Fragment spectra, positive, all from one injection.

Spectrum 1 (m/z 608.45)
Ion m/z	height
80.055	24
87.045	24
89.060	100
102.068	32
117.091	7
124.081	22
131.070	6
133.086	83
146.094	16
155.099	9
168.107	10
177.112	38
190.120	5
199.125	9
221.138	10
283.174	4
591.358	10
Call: Low-mass fragments fit 133.086 C6H13O3+, 131.070 C6H11O3+, 117.091 C6H13O2+, 89.060 C4H9O2+, 87.045 C4H7O2+. Formula: undetermined. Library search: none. Retention time: 312 s.

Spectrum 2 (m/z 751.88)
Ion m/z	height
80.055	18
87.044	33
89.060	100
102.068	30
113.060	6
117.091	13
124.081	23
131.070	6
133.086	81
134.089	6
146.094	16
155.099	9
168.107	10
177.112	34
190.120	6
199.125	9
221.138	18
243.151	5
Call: Low-mass fragments fit 133.086 C6H13O3+, 131.070 C6H11O3+, 117.091 C6H13O2+, 113.060 C6H9O2+, 89.060 C4H9O2+, 87.044 C4H7O2+. Formula: undetermined. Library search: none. Retention time: 313 s.

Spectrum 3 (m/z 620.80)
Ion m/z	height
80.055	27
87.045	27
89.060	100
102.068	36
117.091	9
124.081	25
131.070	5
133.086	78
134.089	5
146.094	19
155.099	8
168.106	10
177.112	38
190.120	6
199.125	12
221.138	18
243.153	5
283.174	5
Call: Low-mass fragments fit 133.086 C6H13O3+, 117.091 C6H13O2+, 89.060 C4H9O2+, 87.045 C4H7O2+. Formula: undetermined. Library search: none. Retention time: 312 s.

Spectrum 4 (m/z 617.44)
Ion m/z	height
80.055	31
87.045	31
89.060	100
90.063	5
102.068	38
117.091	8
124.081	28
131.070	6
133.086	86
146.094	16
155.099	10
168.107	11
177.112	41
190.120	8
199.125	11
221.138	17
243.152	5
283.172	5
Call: Low-mass fragments fit 133.086 C6H13O3+, 131.070 C6H11O3+, 117.091 C6H13O2+, 89.060 C4H9O2+, 87.045 C4H7O2+. Formula: undetermined. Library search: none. Retention time: 313 s.

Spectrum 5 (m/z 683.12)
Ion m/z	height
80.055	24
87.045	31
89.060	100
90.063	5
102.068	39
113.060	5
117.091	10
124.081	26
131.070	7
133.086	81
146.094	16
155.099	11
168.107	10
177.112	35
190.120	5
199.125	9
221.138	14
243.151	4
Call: Low-mass fragments fit 133.086 C6H13O3+, 131.070 C6H11O3+, 117.091 C6H13O2+, 113.060 C6H9O2+, 89.060 C4H9O2+, 87.045 C4H7O2+. Formula: undetermined. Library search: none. Retention time: 309 s.

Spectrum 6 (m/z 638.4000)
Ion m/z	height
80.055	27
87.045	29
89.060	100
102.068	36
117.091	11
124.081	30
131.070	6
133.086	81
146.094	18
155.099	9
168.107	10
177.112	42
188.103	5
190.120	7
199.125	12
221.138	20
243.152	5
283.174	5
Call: Low-mass fragments fit 133.086 C6H13O3+, 131.070 C6H11O3+, 117.091 C6H13O2+, 89.060 C4H9O2+, 87.045 C4H7O2+. Formula: undetermined. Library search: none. Retention time: 312 s.

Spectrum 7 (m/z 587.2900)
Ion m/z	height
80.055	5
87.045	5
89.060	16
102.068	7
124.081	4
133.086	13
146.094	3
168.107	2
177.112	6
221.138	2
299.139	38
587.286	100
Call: Low-mass fragments fit 133.086 C6H13O3+, 89.060 C4H9O2+, 87.045 C4H7O2+. Formula: undetermined. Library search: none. Retention time: 312 s.

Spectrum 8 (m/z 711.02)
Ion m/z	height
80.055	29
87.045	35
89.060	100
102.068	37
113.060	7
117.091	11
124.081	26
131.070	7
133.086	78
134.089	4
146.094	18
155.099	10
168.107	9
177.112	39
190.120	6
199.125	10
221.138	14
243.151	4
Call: Low-mass fragments fit 133.086 C6H13O3+, 131.070 C6H11O3+, 117.091 C6H13O2+, 113.060 C6H9O2+, 89.060 C4H9O2+, 87.045 C4H7O2+. Formula: undetermined. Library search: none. Retention time: 310 s.

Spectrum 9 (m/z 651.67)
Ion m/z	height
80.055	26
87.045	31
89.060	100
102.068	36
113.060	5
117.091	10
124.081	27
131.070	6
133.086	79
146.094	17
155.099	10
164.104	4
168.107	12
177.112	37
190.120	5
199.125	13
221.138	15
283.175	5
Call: Low-mass fragments fit 133.086 C6H13O3+, 131.070 C6H11O3+, 117.091 C6H13O2+, 89.060 C4H9O2+, 87.045 C4H7O2+. Formula: undetermined. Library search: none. Retention time: 310 s.

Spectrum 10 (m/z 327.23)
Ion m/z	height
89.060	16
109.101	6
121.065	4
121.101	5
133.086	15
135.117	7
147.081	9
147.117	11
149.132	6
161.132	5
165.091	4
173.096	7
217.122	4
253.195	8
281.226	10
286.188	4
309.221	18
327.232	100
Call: Low-mass fragments fit 165.091 C10H13O2+, 161.132 C12H17+, 149.132 C11H17+, 147.117 C11H15+, 135.117 C10H15+, 121.101 C9H13+, 121.065 C8H9O+, 109.101 C8H13+, 89.060 C4H9O2+. Formula: undetermined. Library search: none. Retention time: 312 s.

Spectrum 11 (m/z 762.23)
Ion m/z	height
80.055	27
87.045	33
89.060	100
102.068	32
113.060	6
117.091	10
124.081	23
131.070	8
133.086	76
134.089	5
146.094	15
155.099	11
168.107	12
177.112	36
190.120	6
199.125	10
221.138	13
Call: Low-mass fragments fit 133.086 C6H13O3+, 131.070 C6H11O3+, 117.091 C6H13O2+, 113.060 C6H9O2+, 89.060 C4H9O2+, 87.045 C4H7O2+. Formula: undetermined. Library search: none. Retention time: 310 s.

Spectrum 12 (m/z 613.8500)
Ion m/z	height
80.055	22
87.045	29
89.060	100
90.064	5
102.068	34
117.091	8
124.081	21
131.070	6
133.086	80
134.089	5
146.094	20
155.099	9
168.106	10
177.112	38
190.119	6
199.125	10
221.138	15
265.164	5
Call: Low-mass fragments fit 133.086 C6H13O3+, 131.070 C6H11O3+, 117.091 C6H13O2+, 89.060 C4H9O2+, 87.045 C4H7O2+. Formula: undetermined. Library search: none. Retention time: 314 s.

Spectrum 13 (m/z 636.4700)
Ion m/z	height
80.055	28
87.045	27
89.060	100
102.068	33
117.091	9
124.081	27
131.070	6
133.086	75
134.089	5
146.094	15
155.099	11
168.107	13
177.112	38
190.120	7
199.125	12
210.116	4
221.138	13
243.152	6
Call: Low-mass fragments fit 133.086 C6H13O3+, 131.070 C6H11O3+, 117.091 C6H13O2+, 89.060 C4H9O2+, 87.045 C4H7O2+. Formula: undetermined. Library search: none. Retention time: 311 s.

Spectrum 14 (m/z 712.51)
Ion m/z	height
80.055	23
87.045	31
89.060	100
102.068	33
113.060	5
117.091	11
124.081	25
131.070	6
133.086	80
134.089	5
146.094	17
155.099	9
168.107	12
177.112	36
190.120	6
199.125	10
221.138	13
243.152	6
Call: Low-mass fragments fit 133.086 C6H13O3+, 131.070 C6H11O3+, 117.091 C6H13O2+, 89.060 C4H9O2+, 87.045 C4H7O2+. Formula: undetermined. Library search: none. Retention time: 309 s.

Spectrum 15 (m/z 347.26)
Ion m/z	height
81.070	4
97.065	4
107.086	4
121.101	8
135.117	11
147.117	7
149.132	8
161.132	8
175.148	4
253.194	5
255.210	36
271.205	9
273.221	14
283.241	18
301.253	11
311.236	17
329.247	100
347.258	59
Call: Low-mass fragments fit 161.132 C12H17+, 149.132 C11H17+, 147.117 C11H15+, 135.117 C10H15+, 121.101 C9H13+. Formula: undetermined. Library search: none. Retention time: 312 s.

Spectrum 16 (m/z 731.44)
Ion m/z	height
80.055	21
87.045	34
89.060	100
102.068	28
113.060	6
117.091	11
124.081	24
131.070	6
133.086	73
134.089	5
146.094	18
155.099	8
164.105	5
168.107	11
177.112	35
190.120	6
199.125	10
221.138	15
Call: Low-mass fragments fit 133.086 C6H13O3+, 131.070 C6H11O3+, 117.091 C6H13O2+, 113.060 C6H9O2+, 89.060 C4H9O2+, 87.045 C4H7O2+. Formula: undetermined. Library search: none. Retention time: 310 s.

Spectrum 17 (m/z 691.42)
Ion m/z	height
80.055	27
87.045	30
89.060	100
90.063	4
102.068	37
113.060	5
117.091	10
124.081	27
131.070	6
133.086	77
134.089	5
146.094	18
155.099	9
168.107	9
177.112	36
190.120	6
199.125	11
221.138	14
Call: Low-mass fragments fit 133.086 C6H13O3+, 131.070 C6H11O3+, 117.091 C6H13O2+, 89.060 C4H9O2+, 87.045 C4H7O2+. Formula: undetermined. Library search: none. Retention time: 309 s.

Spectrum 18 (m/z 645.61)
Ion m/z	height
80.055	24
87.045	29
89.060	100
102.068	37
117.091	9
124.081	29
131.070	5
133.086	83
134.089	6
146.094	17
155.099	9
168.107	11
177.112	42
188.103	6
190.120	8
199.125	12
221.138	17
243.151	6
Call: Low-mass fragments fit 133.086 C6H13O3+, 131.070 C6H11O3+, 117.091 C6H13O2+, 89.060 C4H9O2+, 87.045 C4H7O2+. Formula: undetermined. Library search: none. Retention time: 314 s.

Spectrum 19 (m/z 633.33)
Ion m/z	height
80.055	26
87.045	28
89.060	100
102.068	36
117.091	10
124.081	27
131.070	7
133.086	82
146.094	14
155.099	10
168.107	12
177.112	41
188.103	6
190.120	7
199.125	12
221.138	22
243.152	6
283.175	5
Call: Low-mass fragments fit 133.086 C6H13O3+, 131.070 C6H11O3+, 117.091 C6H13O2+, 89.060 C4H9O2+, 87.045 C4H7O2+. Formula: undetermined. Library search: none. Retention time: 312 s.

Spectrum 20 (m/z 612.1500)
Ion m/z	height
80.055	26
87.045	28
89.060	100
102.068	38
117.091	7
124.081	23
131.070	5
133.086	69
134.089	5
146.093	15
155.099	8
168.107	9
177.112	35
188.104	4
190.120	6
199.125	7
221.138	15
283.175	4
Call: Low-mass fragments fit 133.086 C6H13O3+, 117.091 C6H13O2+, 89.060 C4H9O2+, 87.045 C4H7O2+. Formula: undetermined. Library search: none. Retention time: 314 s.

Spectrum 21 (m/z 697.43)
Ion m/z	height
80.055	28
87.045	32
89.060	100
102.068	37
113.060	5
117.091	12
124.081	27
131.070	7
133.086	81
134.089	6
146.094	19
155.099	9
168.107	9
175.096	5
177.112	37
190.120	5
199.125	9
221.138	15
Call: Low-mass fragments fit 133.086 C6H13O3+, 131.070 C6H11O3+, 117.091 C6H13O2+, 113.060 C6H9O2+, 89.060 C4H9O2+, 87.045 C4H7O2+. Formula: undetermined. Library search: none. Retention time: 310 s.

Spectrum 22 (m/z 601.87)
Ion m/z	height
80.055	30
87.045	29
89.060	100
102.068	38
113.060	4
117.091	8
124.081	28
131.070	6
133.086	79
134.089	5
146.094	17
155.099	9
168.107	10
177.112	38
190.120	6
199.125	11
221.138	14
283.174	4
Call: Low-mass fragments fit 133.086 C6H13O3+, 131.070 C6H11O3+, 117.091 C6H13O2+, 89.060 C4H9O2+, 87.045 C4H7O2+. Formula: undetermined. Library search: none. Retention time: 309 s.

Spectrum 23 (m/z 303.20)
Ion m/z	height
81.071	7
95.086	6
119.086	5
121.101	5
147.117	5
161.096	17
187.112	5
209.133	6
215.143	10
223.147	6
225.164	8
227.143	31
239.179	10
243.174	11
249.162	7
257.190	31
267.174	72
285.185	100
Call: Low-mass fragments fit 95.086 C7H11+. Formula: undetermined. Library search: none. Retention time: 314 s.

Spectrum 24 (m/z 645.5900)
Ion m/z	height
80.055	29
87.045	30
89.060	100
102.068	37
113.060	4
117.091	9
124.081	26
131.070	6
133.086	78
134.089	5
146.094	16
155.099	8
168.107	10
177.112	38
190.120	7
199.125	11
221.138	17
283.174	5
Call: Low-mass fragments fit 133.086 C6H13O3+, 131.070 C6H11O3+, 117.091 C6H13O2+, 89.060 C4H9O2+, 87.045 C4H7O2+. Formula: undetermined. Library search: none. Retention time: 309 s.

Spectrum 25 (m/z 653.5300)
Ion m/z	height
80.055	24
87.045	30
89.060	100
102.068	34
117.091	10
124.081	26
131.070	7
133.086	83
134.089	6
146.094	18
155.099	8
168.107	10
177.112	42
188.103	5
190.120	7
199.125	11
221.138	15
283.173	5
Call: Low-mass fragments fit 133.086 C6H13O3+, 131.070 C6H11O3+, 117.091 C6H13O2+, 89.060 C4H9O2+, 87.045 C4H7O2+. Formula: undetermined. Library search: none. Retention time: 313 s.

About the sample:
Species: Homo sapiens
Instrument: Q Exactive
Material: feces
Method: Q Exactive
Title: AMG SeedGrant
Accession: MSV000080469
